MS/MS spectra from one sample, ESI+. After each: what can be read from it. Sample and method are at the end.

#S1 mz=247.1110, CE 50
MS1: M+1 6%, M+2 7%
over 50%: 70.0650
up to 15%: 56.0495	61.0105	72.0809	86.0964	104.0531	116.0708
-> [M+H]+ of C10H18N2O3S; probably Methionylproline, CSCCC(N)C(=O)N1CCCC1C(=O)O or a near isomer. Class: Carboxylic acids and derivatives. Eluted at 395 s.
Fragment ions: 116.0708: C5H10NO2+ (C5H9NOS lost); 86.0964: C5H12N+ (C5H7NO3S lost); 70.0650: C4H8N+ (C6H11NO3S lost); 56.0495: C3H6N+ (C7H13NO3S lost)
Structure candidates for C10H18N2O3S [M+H]+, most likely first: Methionylproline, CSCCC(N)C(=O)N1CCCC1C(=O)O (73%); Prolyl-Methionine, CSCCC(NC(=O)C1CCCN1)C(=O)O (4%); other (23%)

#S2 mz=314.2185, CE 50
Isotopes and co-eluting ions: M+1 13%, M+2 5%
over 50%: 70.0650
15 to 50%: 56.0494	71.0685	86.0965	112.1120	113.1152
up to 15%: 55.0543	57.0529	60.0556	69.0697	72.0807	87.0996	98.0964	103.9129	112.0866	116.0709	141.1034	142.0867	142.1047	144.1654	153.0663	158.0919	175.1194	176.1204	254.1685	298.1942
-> Ion C14H28N5O3+, likely [M+H]+ of C14H27N5O3; structure open. Class: Carboxylic acids and derivatives. A better scan would help confirm this. Eluted at 394 s.
Fragment ions: 175.1194: C6H15N4O2+ (C8H13NO lost); 158.0919: C6H12N3O2+ (C8H16N2O lost); 153.0663: C7H9N2O2+ (C7H19N3O lost); 142.0867: C7H12NO2+ (C7H16N4O lost); 116.0709: C5H10NO2+ (C9H18N4O lost); 112.1120: C7H14N+; 112.0866: C5H10N3+; 98.0964: C6H12N+; 86.0965: C5H12N+; 72.0807: C4H10N+; 70.0650: C4H8N+; 69.0697: C5H9+; 56.0494: C3H6N+; 55.0543: C4H7+

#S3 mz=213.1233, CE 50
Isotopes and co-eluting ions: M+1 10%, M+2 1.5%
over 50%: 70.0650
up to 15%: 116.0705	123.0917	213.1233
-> [M+H]+ of C10H16N2O3; a weak lead is Pro-Pro, O=C(O)C1CCCN1C(=O)C1CCCN1 or something close to it. Class: Carboxylic acids and derivatives. Eluted at 395 s.
Fragment ions: 213.1233: precursor; 123.0917: C7H11N2+ (C3H6O3 lost); 116.0705: C5H10NO2+ (C5H7NO lost); 70.0650: C4H8N+ (C6H9NO3 lost)
Structure candidates for C10H16N2O3 [M+H]+, most likely first: Pro-Pro, O=C(O)C1CCCN1C(=O)C1CCCN1 (58%); other (42%)

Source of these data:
Species: Escherichia coli
MS platform: Thermo Orbitrap Exploris 240
Run details: dose: 4x MIC; material: culture supernatant; strain: clinical isolate; time: 2 h
Title: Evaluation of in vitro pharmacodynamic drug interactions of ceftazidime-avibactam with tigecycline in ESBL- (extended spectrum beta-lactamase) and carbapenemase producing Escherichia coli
